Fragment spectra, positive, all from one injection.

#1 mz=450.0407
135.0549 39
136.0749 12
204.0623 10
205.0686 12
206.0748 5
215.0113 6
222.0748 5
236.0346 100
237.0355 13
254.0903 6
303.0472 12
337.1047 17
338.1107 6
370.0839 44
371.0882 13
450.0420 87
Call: [M+H]+ of C16H14F3N3O5S2; a weak lead is Cc1c(OCC(F)(F)F)ccnc1CSc1nc2ccc(OS(=O)(=O)O)cc2[nH]1 or something close to it. Class: Benzimidazoles. It comes off at 289 s.
Peaks:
136.0749 C8H10NO+
254.0903 C12H11F3N3+ (C4H4O5S2 lost)
370.0839 C16H15F3N3O2S+ (SO3 lost)
450.0420 precursor
Structure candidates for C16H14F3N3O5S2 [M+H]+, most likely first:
Cc1c(OCC(F)(F)F)ccnc1CSc1nc2ccc(OS(=O)(=O)O)cc2[nH]1, p=39%
Cc1c(OCC(F)(F)F)ccnc1CSc1nc2c(OS(=O)(=O)O)cccc2[nH]1, p=29%
not listed, p=32%

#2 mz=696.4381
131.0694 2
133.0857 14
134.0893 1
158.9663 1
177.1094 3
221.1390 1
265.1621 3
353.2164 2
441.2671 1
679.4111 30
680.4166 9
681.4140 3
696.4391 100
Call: [M+NH4]+ of C30H62O16; best candidate, uncertain: HO-PEG15-OH, OCCOCCOCCOCCOCCOCCOCCOCCOCCOCCOCCOCCOCCOCCOCCO. It comes off at 281 s.
Peaks:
131.0694 C6H11O3+
133.0857 C6H13O3+
221.1390 C10H21O5+
265.1621 C12H25O6+
353.2164 C16H33O8+
679.4111 C30H63O16+ (NH3 lost)
696.4391 precursor
Structure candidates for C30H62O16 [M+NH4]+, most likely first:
HO-PEG15-OH, OCCOCCOCCOCCOCCOCCOCCOCCOCCOCCOCCOCCOCCOCCOCCO, p=60%
CCOC(O)COCCOCCOCCOCCOCCOCCOCCOCCOCCOCCOCCOCCOCCO, p=3%
not listed, p=37%

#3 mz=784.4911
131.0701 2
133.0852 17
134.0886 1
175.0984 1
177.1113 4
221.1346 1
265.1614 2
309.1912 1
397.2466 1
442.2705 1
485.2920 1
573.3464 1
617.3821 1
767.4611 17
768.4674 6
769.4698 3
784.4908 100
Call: [M+NH4]+ of C34H70O18; best candidate, uncertain: HO-PEG17-OH, OCCOCCOCCOCCOCCOCCOCCOCCOCCOCCOCCOCCOCCOCCOCCOCCOCCO. Class: Organooxygen compounds. It comes off at 288 s.
Peaks:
131.0701 C6H11O3+
133.0852 C6H13O3+
309.1912 C14H29O7+
767.4611 C34H71O18+ (NH3 lost)
784.4908 precursor
Structure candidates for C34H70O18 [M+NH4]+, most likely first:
HO-PEG17-OH, OCCOCCOCCOCCOCCOCCOCCOCCOCCOCCOCCOCCOCCOCCOCCOCCOCCO, p=52%
not listed, p=48%

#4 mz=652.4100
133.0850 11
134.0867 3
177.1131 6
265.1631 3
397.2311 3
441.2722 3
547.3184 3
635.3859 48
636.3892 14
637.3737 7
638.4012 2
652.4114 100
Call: [M+NH4]+ of C28H58O15, probably HO-PEG14-OH, OCCOCCOCCOCCOCCOCCOCCOCCOCCOCCOCCOCCOCCOCCO. Class: Organooxygen compounds. It comes off at 275 s.
Peaks:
133.0850 C6H13O3+ (piece *CCOCCOCCO)
265.1631 C12H25O6+ (piece *CCOCCOCCOCCOCCOCCO)
635.3859 C28H59O15+ (NH3 lost)
652.4114 precursor
Structure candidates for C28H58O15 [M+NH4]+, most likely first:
HO-PEG14-OH, OCCOCCOCCOCCOCCOCCOCCOCCOCCOCCOCCOCCOCCOCCO, p=79%
not listed, p=21%

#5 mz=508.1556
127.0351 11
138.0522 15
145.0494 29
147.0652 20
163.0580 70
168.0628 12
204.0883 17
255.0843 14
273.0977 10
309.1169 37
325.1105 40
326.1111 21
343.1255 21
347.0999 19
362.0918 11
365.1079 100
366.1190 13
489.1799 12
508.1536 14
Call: Formula candidates: C22H26N3O11+ (score 0.11, explains 96%). It comes off at 58 s.

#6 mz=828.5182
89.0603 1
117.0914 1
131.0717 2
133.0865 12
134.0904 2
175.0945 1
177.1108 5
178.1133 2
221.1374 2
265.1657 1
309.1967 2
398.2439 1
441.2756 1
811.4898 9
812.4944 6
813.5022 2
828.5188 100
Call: [M+NH4]+ of C36H74O19; best candidate, uncertain: OCCOCCOCCOCCOCCOCCOCCOCCOCCOCCOCCOCCOCCOCCOCCOCCOCCOCCO. It comes off at 291 s.
Peaks:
89.0603 C4H9O2+
117.0914 C6H13O2+
133.0865 C6H13O3+
175.0945 C8H15O4+
221.1374 C10H21O5+
265.1657 C12H25O6+
441.2756 C31H37O2+
811.4898 C36H75O19+ (NH3 lost)
828.5188 precursor
Structure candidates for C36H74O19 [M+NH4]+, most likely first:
OCCOCCOCCOCCOCCOCCOCCOCCOCCOCCOCCOCCOCCOCCOCCOCCOCCOCCO, p=63%
not listed, p=37%

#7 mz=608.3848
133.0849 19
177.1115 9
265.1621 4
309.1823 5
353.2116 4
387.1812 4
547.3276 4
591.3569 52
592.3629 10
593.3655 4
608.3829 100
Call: [M+NH4]+ of C26H54O14, probably HO-PEG13-OH, OCCOCCOCCOCCOCCOCCOCCOCCOCCOCCOCCOCCOCCO. It comes off at 272 s.
Peaks:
133.0849 C6H13O3+ (piece *CCOCCOCCO)
265.1621 C12H25O6+ (piece *CCOCCOCCOCCOCCOCCO)
309.1823 C21H25O2+
547.3276 C24H51O13+ (piece *OCCOCCOCCOCCOCCOCCOCCOCCOCCOCCOCCOCCO)
591.3569 C26H55O14+ (NH3 lost)
608.3829 precursor
Structure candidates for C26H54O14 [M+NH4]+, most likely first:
HO-PEG13-OH, OCCOCCOCCOCCOCCOCCOCCOCCOCCOCCOCCOCCOCCO, p=74%
not listed, p=26%

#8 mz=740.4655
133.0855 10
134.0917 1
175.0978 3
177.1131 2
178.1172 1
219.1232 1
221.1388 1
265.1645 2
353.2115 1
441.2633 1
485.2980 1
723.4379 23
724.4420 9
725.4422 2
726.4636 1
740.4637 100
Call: [M+NH4]+ of C32H66O17; best candidate, uncertain: HO-PEG16-OH, OCCOCCOCCOCCOCCOCCOCCOCCOCCOCCOCCOCCOCCOCCOCCOCCO. It comes off at 283 s.
Peaks:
133.0855 C6H13O3+
219.1232 C10H19O5+
221.1388 C10H21O5+
265.1645 C12H25O6+
353.2115 C23H29O3+
723.4379 C32H67O17+ (NH3 lost)
740.4637 precursor
Structure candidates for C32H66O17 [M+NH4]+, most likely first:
HO-PEG16-OH, OCCOCCOCCOCCOCCOCCOCCOCCOCCOCCOCCOCCOCCOCCOCCOCCO, p=53%
not listed, p=47%

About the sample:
Sample origin: Homo sapiens
MS platform: maXis
Study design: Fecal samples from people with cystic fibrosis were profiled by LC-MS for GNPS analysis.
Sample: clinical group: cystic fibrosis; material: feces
Study: CF Fecal study
MassIVE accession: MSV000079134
